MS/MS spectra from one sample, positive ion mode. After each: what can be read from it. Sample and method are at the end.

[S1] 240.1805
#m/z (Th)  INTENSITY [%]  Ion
57.0705  11  C4H9+ (loss of C6H17NO5)
84.9597  9
89.0598  100  C4H9O2+ (loss of C6H17NO3)
95.0851  10  C7H11+ (loss of C3H15NO5)
121.1019  6  C9H13+ (loss of CH13NO5)
133.0858  38
136.9041  9
156.1002  8
194.9437  72
195.1227  62  C8H19O5+ (loss of C2H7N)
212.0088  7
216.9170  9
217.9594  38
233.7543  7
Assignment: C10H26NO5+; most likely C10H22O5 as [M+NH4]+. No structure assigned. Likely class: Organooxygen compounds. Eluted at 102 s.
Ranked candidates for C10H22O5 [M+NH4]+: 3,6,9,12-Tetraoxatetradecan-1-ol, CCOCCOCCOCCOCCO 48%; other 52%

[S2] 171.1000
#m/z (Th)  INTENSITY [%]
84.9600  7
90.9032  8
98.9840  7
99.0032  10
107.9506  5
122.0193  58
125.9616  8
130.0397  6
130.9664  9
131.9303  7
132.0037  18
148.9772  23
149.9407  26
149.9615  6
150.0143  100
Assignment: Tentative composition C7H16NaO3+. Another ion of the same compound would help confirm this. Some main peaks are unassigned, so the spectrum may be mixed. Eluted at 103 s.

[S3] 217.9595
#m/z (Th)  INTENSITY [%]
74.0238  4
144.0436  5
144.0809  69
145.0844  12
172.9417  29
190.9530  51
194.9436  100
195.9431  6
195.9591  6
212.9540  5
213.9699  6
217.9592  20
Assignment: Reads as inorganic or metal-containing ion. This scan alone may not settle the call. Eluted at 103 s.

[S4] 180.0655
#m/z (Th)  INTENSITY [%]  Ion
85.0286  12  C4H5O2+ (loss of C5H5NO)
94.0652  100  C6H8N+ (loss of C3H2O3)
111.9683  42
127.0392  6  C6H7O3+ (loss of C3H3N)
129.9791  25
136.0755  20  C8H10NO+ (loss of CO2)
138.0551  12  C7H8NO2+ (loss of C2H2O)
139.9638  9
139.9821  5
155.9748  4
157.9743  15
162.0550  13  C9H8NO2+ (loss of H2O)
174.9851  31
180.0658  54  C9H10NO3+ precursor
Assignment: [M+H]+ of C9H9NO3, probably 4-Acetamidobenzoic acid, CC(=O)Nc1ccc(C(=O)O)cc1. Eluted at 119 s.
Ranked candidates for C9H9NO3 [M+H]+: 4-Acetamidobenzoic acid, CC(=O)Nc1ccc(C(=O)O)cc1 85%; other 15%

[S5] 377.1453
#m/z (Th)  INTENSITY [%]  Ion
53.9809  4
95.0023  5
132.0808  6  C9H10N+
145.0612  11  C5H9N2O3+
146.0599  13  C9H8NO+
159.0915  45  C10H11N2+
188.0706  100  C11H10NO2+ (loss of C6H11N3O4)
188.1321  6
189.0738  8
205.0970  40  C11H13N2O2+ (loss of C6H8N2O4)
241.2579  7
266.8454  7
295.1182  11
313.1294  9  C16H17N4O3+ (loss of CH2O2 + H2O)
341.1277  8
361.9493  7
Assignment: Likely NC(CC(=O)O)C(=O)NCC(=O)NC(Cc1c[nH]c2ccccc12)C(=O)O or a close isomer (C17H20N4O6, [M+H]+). Eluted at 123 s.
Ranked candidates for C17H20N4O6 [M+H]+: NC(CC(=O)O)C(=O)NCC(=O)NC(Cc1c[nH]c2ccccc12)C(=O)O 72%; NCC(=O)NC(CC(=O)O)C(=O)NC(Cc1c[nH]c2ccccc12)C(=O)O 4%; other 24%

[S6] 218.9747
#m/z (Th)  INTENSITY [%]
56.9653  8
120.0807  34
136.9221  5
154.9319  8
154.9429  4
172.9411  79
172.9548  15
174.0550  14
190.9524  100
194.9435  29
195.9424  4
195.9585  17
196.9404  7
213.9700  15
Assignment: Reads as inorganic or metal-containing ion. Eluted at 136 s.

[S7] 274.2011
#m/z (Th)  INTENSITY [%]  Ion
70.0654  38  C4H8N+
84.9598  13
104.0529  17
116.0706  100  C5H10NO2+ (loss of C9H18O2)
158.9282  5
176.9387  8
204.9335  11
210.9507  10
214.9176  4
232.9282  43
250.9381  29
Assignment: C14H28NO4+; most likely C14H27NO4 as [M+H]+. No structure assigned. This scan alone may not settle the call. Eluted at 140 s.

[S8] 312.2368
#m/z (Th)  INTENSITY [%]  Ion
57.0340  29  C3H5O+
59.0496  100  C3H7O+
60.0528  5
73.0287  6  C3H5O2+
75.0441  30  C3H7O2+
84.9597  25
115.0755  6  C6H11O2+ (loss of C8H23NO4)
117.0911  45  C6H13O2+ (loss of C8H21NO4)
133.0859  26  C6H13O3+ (loss of C8H21NO3)
135.1004  6
151.0969  7  C6H15O4+ (loss of C8H19NO2)
151.1116  7  C10H15O+ (loss of C4H19NO5)
175.1327  9
192.9104  24
220.9060  15
238.9149  12
248.9004  58
266.9117  30
267.1801  69  C12H27O6+ (loss of C2H7N)
288.9265  45
294.1270  7
Assignment: Tentative composition C14H34NO6+. Eluted at 147 s.

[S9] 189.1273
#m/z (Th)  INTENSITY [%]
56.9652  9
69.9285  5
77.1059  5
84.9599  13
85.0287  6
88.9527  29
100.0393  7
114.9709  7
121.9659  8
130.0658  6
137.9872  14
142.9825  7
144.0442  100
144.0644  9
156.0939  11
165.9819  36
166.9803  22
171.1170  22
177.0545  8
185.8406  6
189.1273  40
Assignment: Tentative composition C13H17O+. This scan alone may not settle the call. Some main peaks are unassigned, so the spectrum may be mixed. Eluted at 147 s.

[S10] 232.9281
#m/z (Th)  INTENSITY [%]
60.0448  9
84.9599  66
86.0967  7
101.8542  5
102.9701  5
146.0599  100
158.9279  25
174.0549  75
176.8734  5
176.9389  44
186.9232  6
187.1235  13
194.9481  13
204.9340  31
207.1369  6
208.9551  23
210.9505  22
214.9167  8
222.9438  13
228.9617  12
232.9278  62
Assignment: Reads as inorganic or metal-containing ion. This scan alone may not settle the call. Eluted at 148 s.

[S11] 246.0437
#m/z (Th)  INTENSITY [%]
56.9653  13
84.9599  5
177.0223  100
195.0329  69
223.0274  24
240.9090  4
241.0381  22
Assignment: Reads as calcium adduct ion (CaC11H12NO3+). Eluted at 150 s.

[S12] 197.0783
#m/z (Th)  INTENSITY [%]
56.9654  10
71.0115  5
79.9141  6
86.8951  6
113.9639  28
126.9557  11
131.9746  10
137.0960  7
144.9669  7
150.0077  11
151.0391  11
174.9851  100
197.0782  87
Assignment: Reads as inorganic or metal-containing ion. Eluted at 151 s.

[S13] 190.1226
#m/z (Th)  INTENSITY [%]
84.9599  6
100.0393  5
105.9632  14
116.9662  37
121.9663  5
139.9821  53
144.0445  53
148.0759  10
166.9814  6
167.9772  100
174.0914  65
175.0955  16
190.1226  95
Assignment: Tentative composition C12H16NO+. Another ion of the same compound would help confirm this. Some main peaks are unassigned, so the spectrum may be mixed. Eluted at 152 s.

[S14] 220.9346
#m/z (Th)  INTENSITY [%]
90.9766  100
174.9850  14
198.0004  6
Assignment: Reads as inorganic or metal-containing ion. This scan alone may not settle the call. Eluted at 152 s.

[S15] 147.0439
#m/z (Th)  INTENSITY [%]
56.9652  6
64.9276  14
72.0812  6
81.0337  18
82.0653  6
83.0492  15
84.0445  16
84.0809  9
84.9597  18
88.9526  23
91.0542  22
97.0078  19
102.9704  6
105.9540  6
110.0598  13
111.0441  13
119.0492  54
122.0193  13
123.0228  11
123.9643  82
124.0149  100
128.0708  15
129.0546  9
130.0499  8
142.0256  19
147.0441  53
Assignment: Ion formula C9H7O2+; adduct and structure open. Some main peaks are unassigned, so the spectrum may be mixed. Eluted at 156 s.

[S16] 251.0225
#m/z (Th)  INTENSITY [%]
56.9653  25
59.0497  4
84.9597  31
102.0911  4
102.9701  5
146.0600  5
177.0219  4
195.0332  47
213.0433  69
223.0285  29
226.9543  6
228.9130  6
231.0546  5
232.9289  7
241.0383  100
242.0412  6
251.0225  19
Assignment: Reads as calcium adduct ion (CaC10H11O5+). Eluted at 157 s.
